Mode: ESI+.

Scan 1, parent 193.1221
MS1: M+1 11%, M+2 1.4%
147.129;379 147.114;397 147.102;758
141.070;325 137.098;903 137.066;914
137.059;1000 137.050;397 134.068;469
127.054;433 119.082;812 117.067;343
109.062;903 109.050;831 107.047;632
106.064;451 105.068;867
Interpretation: Ion formula probably C12H17O2+. Some main peaks are unassigned, so the spectrum may be mixed. Eluted at 33 s. CE 20.

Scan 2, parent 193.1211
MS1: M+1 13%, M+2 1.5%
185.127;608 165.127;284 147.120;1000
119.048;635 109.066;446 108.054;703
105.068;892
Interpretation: Ion formula probably C12H17O2+. Some main peaks are unassigned, so the spectrum may be mixed. Eluted at 33 s. CE 20.

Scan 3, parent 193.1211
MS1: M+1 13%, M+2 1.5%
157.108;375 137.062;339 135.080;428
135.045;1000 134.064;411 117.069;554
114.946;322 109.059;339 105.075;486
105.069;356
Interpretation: Ion formula probably C12H17O2+. Eluted at 34 s. CE 20.
Candidates for C12H16O2 [M+H]+, with the chance of each: 0.49 4-Methyl-2-(1-phenylethyl)-1,3-dioxolane, CC1COC(C(C)c2ccccc2)O1; 0.51 not listed
Assigned peaks: 135.080: C9H11O+ (loss of C3H6O); 135.045: C8H7O2+ (loss of C4H10); 117.069: C9H9+ (loss of C3H8O2); 105.069: C8H9+ (loss of C4H8O2)

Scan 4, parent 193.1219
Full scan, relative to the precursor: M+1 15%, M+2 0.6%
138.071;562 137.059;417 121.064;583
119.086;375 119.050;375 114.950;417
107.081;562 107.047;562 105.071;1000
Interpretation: Ion C12H17O2+, likely [M+H]+ of C12H16O2; structure open. Eluted at 34 s. CE 20.
Candidates for C12H16O2 [M+H]+, with the chance of each: 0.35 Phenethyl butyrate, CCCC(=O)OCCc1ccccc1; 0.10 Elijopyrone D, C=Cc1oc(=O)c(CC(C)C)cc1C; 0.06 ibufenac, CC(C)Cc1ccc(CC(=O)O)cc1; 0.49 not listed
Assigned peaks: 137.059: C8H9O2+ (loss of C4H8); 121.064: C8H9O+ (loss of C4H8O); 119.086: C9H11+ (loss of C3H6O2); 119.050: C8H7O+ (loss of C4H10O); 105.071: C8H9+ (loss of C4H8O2)

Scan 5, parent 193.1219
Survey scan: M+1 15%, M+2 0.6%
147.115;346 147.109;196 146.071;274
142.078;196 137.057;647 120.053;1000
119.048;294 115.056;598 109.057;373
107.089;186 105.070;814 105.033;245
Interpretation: Ion formula probably C12H17O2+. Eluted at 34 s. CE 20.

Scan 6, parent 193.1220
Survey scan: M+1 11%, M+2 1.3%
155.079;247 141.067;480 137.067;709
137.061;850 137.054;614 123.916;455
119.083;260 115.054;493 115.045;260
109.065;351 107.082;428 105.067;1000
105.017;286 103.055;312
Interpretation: Ion formula probably C12H17O2+. Some main peaks are unassigned, so the spectrum may be mixed. Eluted at 34 s. CE 20.

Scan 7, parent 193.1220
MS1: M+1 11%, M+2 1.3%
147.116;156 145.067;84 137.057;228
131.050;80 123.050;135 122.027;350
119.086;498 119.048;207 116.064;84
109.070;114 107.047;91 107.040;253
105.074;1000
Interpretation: The ion is C12H17O2+. Some main peaks are unassigned, so the spectrum may be mixed. Eluted at 35 s. CE 20.

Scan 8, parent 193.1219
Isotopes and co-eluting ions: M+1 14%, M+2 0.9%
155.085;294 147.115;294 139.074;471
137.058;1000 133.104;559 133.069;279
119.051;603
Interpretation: The ion is C12H17O2+. This scan alone may not settle the call. Some main peaks are unassigned, so the spectrum may be mixed. Eluted at 35 s. CE 20.

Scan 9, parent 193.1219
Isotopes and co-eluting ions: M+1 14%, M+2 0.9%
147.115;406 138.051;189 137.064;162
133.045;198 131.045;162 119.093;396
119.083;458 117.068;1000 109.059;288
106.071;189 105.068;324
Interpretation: Ion formula probably C12H17O2+. This scan alone may not settle the call. Some main peaks are unassigned, so the spectrum may be mixed. Eluted at 36 s. CE 20.

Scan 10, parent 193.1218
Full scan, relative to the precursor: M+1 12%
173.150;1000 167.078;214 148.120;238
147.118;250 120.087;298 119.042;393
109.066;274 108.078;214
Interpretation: Ion formula probably C12H17O2+. Some main peaks are unassigned, so the spectrum may be mixed. Eluted at 36 s. CE 20.

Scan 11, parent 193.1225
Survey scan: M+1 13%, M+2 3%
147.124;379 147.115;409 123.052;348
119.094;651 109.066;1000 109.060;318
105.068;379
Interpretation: Ion C12H17O2+, likely [M+H]+ of C12H16O2; structure open. Some main peaks are unassigned, so the spectrum may be mixed. Eluted at 37 s. CE 20.

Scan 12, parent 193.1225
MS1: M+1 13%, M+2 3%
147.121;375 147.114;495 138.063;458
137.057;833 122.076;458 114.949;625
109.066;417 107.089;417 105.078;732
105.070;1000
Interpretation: Ion formula probably C12H17O2+. Some main peaks are unassigned, so the spectrum may be mixed. Eluted at 37 s. CE 20.

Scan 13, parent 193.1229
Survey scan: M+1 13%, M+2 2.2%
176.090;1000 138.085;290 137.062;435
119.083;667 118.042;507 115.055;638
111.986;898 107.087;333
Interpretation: The ion is C12H17O2+. This scan alone may not settle the call. Some main peaks are unassigned, so the spectrum may be mixed. Eluted at 37 s. CE 20.

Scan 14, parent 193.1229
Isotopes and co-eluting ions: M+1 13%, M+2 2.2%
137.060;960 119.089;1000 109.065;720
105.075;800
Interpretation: Ion formula probably C12H17O2+. Some main peaks are unassigned, so the spectrum may be mixed. Eluted at 37 s. CE 20.

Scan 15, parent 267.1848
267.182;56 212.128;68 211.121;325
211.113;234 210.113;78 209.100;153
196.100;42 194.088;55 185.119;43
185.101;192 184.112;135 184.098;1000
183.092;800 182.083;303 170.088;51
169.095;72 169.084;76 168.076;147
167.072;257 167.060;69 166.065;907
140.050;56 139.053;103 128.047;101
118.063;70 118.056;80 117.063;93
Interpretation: Ion C18H23N2+, likely [M+H]+ of C18H22N2; structure open. Eluted at 46 s. CE 20.
Assigned peaks: 211.121: C14H15N2+ (loss of C4H8); 184.112: C13H14N+ (loss of C5H9N); 183.092: C12H11N2+ (loss of C6H12); 167.060: C11H7N2+; 166.065: C12H8N+; 140.050: C10H6N+; 139.053: C11H7+; 118.063: C8H8N+

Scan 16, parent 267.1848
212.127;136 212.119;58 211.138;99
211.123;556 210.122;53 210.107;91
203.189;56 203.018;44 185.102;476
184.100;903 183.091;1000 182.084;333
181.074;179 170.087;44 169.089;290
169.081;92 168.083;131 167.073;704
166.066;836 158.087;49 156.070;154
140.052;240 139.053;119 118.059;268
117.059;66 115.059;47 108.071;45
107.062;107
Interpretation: Ion C18H23N2+, likely [M+H]+ of C18H22N2; structure open. This scan alone may not settle the call. Eluted at 46 s. CE 20.
Assigned peaks: 211.123: C14H15N2+ (loss of C4H8); 183.091: C12H11N2+ (loss of C6H12); 166.066: C12H8N+; 139.053: C11H7+

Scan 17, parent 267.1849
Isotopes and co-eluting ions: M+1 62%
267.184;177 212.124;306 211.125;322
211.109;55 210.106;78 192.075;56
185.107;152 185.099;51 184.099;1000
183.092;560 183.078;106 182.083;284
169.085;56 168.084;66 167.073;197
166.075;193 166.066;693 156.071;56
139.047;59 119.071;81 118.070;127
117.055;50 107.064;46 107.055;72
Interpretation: No annotation. Eluted at 47 s. CE 20.

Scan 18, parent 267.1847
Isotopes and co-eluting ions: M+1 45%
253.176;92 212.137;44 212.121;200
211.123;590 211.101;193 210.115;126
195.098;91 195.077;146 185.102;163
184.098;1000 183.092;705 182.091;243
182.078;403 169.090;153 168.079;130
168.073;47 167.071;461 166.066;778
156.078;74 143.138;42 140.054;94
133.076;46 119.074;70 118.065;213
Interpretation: Ion C18H23N2+, likely [M+H]+ of C18H22N2; structure open. Eluted at 47 s. CE 20.
Assigned peaks: 211.123: C14H15N2+ (loss of C4H8); 183.092: C12H11N2+ (loss of C6H12); 168.079: C12H10N+ (loss of C6H13N); 166.066: C12H8N+; 133.076: C8H9N2+; 118.065: C8H8N+

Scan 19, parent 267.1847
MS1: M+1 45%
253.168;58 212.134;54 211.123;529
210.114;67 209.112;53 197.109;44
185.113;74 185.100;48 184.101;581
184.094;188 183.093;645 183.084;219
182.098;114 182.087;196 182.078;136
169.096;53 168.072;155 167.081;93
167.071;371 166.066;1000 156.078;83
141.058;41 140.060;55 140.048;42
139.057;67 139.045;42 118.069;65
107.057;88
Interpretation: Ion C18H23N2+, likely [M+H]+ of C18H22N2; structure open. This scan alone may not settle the call. Eluted at 47 s. CE 20.
Assigned peaks: 253.168: C17H21N2+ (loss of CH2); 211.123: C14H15N2+ (loss of C4H8); 197.109: C13H13N2+ (loss of C5H10); 183.093: C12H11N2+ (loss of C6H12); 182.098: C13H12N+ (loss of C5H11N); 166.066: C12H8N+; 140.048: C10H6N+

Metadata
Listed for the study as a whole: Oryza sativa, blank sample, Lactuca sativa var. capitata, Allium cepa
MS platform: Waters Xevo G2 Q-Tof
Sample metadata: organism: Arachis hypogaea; growth med: soil (promix and vermiculite); tissue: leaf, stem
Title: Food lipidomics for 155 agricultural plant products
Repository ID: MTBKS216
